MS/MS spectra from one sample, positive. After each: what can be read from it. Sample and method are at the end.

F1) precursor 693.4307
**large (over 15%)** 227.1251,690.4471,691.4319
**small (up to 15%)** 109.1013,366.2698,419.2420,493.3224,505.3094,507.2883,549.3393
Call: Small ions: 109.1013 C8H13+. RT = 8.5 min

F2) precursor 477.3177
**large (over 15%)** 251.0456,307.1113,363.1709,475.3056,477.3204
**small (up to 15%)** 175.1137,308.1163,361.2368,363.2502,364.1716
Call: Unassigned. RT = 8.5 min

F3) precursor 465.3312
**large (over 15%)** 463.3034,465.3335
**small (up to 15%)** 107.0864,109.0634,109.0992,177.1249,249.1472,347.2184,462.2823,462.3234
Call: Best ion formula, uncertain: C29H46NaO3+. Another ion of the same compound would help confirm this. RT = 8.4 min

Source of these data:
Sample origin: Homo sapiens
Acquired on: maXis
Study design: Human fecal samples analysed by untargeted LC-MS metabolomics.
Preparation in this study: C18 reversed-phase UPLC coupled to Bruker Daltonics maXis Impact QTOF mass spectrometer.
Material: feces
Method: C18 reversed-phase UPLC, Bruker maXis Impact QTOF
Data set: ONR - Human- QTOF
